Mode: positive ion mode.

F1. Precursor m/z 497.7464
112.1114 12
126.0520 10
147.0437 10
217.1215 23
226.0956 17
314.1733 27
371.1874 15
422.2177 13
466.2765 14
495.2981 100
Low-mass fragments fit 112.1114 C7H14N+. RT 2.3 min.

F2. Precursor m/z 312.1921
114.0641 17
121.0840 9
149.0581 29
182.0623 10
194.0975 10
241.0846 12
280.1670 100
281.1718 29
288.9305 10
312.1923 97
Ion formula probably C15H26N3O4+. The call may need more than this one scan. RT 2.6 min.

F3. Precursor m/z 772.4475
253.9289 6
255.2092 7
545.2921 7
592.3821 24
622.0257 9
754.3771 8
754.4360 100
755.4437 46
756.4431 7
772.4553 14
Ion formula probably C39H66NO14+. Estimated probability 0.77. RT 2.8 min.
Peak formulas, by exact mass: 772.4553: C39H66NO14+ precursor | 755.4437: C39H65NO13+• | 754.4360: C39H64NO13+

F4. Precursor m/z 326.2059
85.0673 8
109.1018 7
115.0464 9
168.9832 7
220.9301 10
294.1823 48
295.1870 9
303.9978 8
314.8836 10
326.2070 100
Low-mass fragments fit 109.1018 C8H13+. RT 3.0 min.

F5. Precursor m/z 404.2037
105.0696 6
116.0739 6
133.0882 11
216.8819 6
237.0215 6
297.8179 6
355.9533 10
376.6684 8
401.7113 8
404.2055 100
Ion formula probably C20H31NNaO6+. Another ion of the same compound would help confirm this. RT 3.0 min.

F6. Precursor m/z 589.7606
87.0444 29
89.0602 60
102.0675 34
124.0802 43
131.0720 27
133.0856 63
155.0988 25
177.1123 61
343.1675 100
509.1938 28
Low-mass fragments fit 89.0602 C4H9O2+, 87.0444 C4H7O2+. Often a marker: 89.0602 (polyethylene glycol unit); isomers are possible. RT 4.2 min.

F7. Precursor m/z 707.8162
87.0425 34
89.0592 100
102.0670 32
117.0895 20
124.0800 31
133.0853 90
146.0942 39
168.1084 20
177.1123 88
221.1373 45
Low-mass fragments fit 89.0592 C4H9O2+. Often a marker: 89.0592 (polyethylene glycol unit); isomers are possible. RT 4.3 min.

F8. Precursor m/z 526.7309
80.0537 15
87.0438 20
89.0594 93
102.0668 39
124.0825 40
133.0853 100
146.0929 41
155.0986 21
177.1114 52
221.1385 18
Low-mass fragments fit 89.0594 C4H9O2+, 87.0438 C4H7O2+. Often a marker: 89.0594 (polyethylene glycol unit); isomers are possible. RT 4.3 min.

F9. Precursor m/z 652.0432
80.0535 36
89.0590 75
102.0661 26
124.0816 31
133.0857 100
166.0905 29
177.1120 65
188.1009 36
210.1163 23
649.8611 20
Low-mass fragments fit 102.0661 C3H8N3O+, 89.0590 C4H9O2+. Often a marker: 89.0590 (polyethylene glycol unit); isomers are possible. RT 4.3 min.

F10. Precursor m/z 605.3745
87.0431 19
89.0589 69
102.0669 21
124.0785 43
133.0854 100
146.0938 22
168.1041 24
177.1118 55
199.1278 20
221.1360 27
Unassigned. RT 4.3 min.

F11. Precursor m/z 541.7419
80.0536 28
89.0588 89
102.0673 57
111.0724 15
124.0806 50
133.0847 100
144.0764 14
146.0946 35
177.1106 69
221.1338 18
Low-mass fragments fit 144.0764 C5H10N3O2+. RT 4.3 min.

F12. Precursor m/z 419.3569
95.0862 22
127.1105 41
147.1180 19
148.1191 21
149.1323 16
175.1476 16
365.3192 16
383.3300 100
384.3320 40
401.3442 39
Ion formula probably C24H51O3S+. This scan alone may not settle the call. RT 5.3 min.

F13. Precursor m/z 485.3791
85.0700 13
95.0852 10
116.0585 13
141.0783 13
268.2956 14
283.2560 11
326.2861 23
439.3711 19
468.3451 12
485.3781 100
Low-mass fragments fit 95.0852 C7H11+. RT 8.5 min.

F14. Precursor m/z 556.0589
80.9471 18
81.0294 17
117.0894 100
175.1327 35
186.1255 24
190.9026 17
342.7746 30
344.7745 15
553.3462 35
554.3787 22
Unknown. RT 8.6 min.

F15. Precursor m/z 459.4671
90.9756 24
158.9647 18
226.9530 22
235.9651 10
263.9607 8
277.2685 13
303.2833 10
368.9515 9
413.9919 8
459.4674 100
No confident match or formula. RT 10.4 min.

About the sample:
Species: Homo sapiens
MS platform: impact
Study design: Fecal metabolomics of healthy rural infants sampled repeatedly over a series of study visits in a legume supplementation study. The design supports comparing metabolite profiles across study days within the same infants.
Time: day 2
Clinical group: healthy
Material: feces
Extract: ethanol-water (9:1)
Method: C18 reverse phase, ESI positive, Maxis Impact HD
Data set: Malawi Legume Study
Accession: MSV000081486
